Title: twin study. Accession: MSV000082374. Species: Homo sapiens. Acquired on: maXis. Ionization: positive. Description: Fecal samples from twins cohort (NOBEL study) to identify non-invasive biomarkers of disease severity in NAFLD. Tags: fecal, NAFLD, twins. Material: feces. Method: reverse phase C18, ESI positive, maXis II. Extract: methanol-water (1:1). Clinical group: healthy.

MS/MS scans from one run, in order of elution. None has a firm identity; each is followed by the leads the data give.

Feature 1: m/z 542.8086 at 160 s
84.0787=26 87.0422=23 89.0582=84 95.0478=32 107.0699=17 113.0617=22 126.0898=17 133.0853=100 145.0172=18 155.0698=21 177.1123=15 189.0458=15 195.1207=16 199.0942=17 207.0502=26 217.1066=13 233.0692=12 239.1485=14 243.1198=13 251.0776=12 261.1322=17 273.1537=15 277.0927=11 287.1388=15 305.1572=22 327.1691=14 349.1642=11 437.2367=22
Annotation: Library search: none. Formula: undetermined. Low-mass fragments fit 155.0698 C8H11O3+, 107.0699 C4H11O3+.

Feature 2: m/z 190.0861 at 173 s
91.0459=8 107.0461=19 115.0540=34[C9H7+] 116.0539=7 117.0715=12 118.0744=7 130.0645=100[C9H8N+] 130.9556=8 131.0688=7 145.1022=87 146.0990=16 157.0218=8 159.0477=11 163.0757=12[C10H11O2+] 164.0858=12 172.0744=27[C11H10NO+] 173.0721=7 181.0154=5 190.0887=44
Annotation: Ion C11H12NO2+, likely [M+H]+ of C11H11NO2; structure open. Estimated probability 0.89.

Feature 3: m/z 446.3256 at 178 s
79.0527=4 100.0744=4 121.0642=7[C8H9O+] 128.0686=18 147.1173=3 159.1196=5 161.1310=8[C12H17+] 171.1180=4 255.2203=4 271.1689=4 273.2117=4 428.3165=100[C27H42NO3+] 429.3243=12[C27H43NO3+•] 430.2951=4 430.3343=50 431.3266=17 446.3221=3[C27H44NO4+ precursor]
Annotation: Composition C27H44NO4+; not identified further. A better scan would help confirm this. Estimated probability 0.94.
Chance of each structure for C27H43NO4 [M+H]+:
Imperialine beta-N-oxide, CC1CCC2C(C)(O)C3CCC4C(CC5C4CC(=O)C4CC(O)CCC45C)C3C[N+]2([O-])C1 0.12
not listed 0.88

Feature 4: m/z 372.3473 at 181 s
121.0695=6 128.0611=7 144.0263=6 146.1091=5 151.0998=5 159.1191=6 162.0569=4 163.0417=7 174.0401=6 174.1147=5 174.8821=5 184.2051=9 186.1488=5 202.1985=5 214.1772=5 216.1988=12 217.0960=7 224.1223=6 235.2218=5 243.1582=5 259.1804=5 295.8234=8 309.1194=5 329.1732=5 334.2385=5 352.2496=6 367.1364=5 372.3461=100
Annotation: Ion formula probably C22H46NO3+.

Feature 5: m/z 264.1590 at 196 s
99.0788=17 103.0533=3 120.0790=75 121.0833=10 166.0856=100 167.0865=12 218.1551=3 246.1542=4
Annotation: Composition C15H22NO3+; not identified further. A better scan would help confirm this.

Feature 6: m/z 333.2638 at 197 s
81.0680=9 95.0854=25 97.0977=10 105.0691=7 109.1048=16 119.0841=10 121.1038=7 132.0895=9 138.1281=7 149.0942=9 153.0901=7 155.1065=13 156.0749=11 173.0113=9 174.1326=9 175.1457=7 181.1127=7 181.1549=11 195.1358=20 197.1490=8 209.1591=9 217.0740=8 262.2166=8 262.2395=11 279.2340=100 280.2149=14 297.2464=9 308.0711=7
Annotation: Composition C18H37O5+; not identified further. A better scan would help confirm this.

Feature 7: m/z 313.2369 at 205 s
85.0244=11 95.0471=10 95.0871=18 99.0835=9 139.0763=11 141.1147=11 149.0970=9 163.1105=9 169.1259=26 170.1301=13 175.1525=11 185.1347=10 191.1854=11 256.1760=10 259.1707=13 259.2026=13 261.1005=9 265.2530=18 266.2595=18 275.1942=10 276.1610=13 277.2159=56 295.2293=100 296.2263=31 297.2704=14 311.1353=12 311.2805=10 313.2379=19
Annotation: Ion formula probably C18H33O4+.

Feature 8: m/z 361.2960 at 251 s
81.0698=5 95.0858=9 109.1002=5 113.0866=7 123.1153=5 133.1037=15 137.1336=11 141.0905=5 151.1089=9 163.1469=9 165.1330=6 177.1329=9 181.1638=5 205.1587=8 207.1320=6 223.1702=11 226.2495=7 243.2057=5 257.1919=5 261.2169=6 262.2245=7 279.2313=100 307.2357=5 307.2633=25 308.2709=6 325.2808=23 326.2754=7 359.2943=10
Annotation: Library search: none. Candidate ion formulas, none certain: C20H41O5+ (34% of fragment height). Mass differences fit 3 H2O to 307.2633. Low-mass fragments fit 95.0858 C7H11+, 81.0698 C6H9+.

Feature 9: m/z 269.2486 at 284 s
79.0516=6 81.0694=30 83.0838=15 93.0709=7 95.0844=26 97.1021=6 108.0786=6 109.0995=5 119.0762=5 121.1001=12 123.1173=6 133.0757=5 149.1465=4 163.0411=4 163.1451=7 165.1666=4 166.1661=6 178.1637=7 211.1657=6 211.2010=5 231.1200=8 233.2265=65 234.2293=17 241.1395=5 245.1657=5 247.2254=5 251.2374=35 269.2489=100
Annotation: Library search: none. Candidate ion formulas, none certain: C17H33O2+ (37% of fragment height). Under C17H33O2+: fragments: 251.2374 C17H31O+, 233.2265 C17H29+, 123.1173 C9H15+, 121.1001 C9H13+, 95.0844 C7H11+, 81.0694 C6H9+. Mass differences fit H2O to 251.2374, 2 H2O to 233.2265.

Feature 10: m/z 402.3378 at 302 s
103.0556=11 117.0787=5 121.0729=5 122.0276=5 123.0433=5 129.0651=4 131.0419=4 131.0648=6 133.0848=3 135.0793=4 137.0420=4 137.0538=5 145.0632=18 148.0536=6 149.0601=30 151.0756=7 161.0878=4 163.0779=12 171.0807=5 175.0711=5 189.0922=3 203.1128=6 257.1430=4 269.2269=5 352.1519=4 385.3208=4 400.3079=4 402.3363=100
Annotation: Composition C26H44NO2+; not identified further. A better scan would help confirm this.

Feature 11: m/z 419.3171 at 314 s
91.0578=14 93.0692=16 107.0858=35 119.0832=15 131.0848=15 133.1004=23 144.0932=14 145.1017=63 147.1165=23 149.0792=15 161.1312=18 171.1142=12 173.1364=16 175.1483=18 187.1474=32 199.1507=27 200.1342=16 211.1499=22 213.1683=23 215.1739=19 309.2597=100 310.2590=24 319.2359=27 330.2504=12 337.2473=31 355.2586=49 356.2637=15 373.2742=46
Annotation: Ion formula probably C26H43O4+.

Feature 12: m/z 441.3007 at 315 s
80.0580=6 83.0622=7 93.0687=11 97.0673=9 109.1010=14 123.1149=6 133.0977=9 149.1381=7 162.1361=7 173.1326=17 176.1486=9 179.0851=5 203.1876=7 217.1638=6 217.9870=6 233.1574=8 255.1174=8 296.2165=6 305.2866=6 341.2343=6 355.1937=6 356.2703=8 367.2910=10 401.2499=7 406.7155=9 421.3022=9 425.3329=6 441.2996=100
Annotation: Ion formula probably C28H41O4+.

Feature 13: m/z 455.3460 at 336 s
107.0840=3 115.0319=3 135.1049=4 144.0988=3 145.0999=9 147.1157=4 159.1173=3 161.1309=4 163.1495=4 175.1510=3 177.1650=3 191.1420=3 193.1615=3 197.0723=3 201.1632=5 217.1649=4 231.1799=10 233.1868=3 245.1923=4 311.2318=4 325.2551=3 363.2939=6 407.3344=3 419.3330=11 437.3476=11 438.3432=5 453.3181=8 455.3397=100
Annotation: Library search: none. Formula: undetermined. Low-mass fragments fit 147.1157 C11H15+, 145.0999 C11H13+.

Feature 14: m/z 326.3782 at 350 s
184.2074=2 186.2211=28[C12H28N+] 199.1474=2 207.0999=3 246.2173=2 284.1836=4 316.2042=2 326.3786=100[C22H48N+ precursor]
Annotation: [M]+ of C22H48N; a weak lead is Didecyl-dimethylammonium, CCCCCCCCCC[N+](C)(C)CCCCCCCCCC or something close to it. Class: Organonitrogen compounds. Estimated probability 0.62.
Chance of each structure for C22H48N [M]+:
Didecyl-dimethylammonium, CCCCCCCCCC[N+](C)(C)CCCCCCCCCC 0.62
not listed 0.38

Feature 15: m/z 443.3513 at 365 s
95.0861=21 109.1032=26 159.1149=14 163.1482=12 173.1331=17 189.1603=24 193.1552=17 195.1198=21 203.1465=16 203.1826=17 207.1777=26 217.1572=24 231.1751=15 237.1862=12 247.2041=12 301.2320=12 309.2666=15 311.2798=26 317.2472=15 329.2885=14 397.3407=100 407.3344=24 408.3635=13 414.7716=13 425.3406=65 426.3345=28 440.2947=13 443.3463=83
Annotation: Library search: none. Formula: undetermined. Mass differences fit H2O to 425.3406. Low-mass fragments fit 163.1482 C12H19+, 95.0861 C7H11+.

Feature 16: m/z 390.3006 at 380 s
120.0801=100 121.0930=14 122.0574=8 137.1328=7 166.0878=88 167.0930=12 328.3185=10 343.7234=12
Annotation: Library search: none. Formula: undetermined. Low-mass fragments fit 137.1328 C10H17+, 120.0801 C8H10N+. Often a marker: 120.0801 (phenylalanine immonium); isomers are possible.

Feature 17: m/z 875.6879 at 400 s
449.3404=100[C31H45O2+] 450.3460=25 467.3494=84 468.3523=27 490.3636=3 710.6675=6
Annotation: Ion C58H92NaO4+, likely [2M+Na]+ of C29H46O2; structure open. This ion alone may not settle the call. Estimated probability 0.76.

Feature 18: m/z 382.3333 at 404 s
102.0561=5 118.0850=100[C5H12NO2+] 121.1057=6 145.0161=9 149.1325=6[C11H17+] 156.0657=5[C7H10NO3+] 163.0162=7 165.0900=22[C10H13O2+] 167.1388=7 171.1227=7 180.0521=5 182.0348=6 213.1643=6 216.8912=5 219.1328=5 225.0971=5 247.0933=6 247.2400=13 248.2486=5 250.0437=5 265.2210=6 265.2556=6 265.2713=6 336.3571=6 359.1857=5 364.3320=8 371.7107=5 382.3287=21[C23H44NO3+ precursor]
Annotation: Tentatively the lipid FA 18:1 amide of valine (C23H43NO3, [M+H]+). A better scan would help confirm this. Estimated probability 0.57.

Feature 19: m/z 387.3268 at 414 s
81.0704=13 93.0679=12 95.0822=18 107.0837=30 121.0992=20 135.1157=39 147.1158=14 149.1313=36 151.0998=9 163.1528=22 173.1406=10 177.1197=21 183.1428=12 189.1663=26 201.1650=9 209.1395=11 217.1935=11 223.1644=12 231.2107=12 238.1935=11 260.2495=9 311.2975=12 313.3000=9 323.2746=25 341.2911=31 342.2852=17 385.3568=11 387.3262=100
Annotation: Ion formula probably C26H43O2+.

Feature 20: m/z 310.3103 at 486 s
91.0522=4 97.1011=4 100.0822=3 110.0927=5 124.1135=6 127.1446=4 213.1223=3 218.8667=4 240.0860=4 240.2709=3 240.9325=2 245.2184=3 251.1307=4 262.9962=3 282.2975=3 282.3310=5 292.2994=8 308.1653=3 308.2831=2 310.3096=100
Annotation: Ion formula probably C20H40NO+.

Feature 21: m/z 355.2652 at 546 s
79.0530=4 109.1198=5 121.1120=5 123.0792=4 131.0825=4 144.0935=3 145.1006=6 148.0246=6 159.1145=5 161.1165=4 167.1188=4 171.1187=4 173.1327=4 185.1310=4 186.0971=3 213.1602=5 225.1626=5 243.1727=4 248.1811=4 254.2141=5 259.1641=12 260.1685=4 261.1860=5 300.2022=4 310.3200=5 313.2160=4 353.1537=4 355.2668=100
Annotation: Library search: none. Formula: undetermined. Mass differences fit C3H6 to 313.2160. Low-mass fragments fit 173.1327 C13H17+, 145.1006 C11H13+.
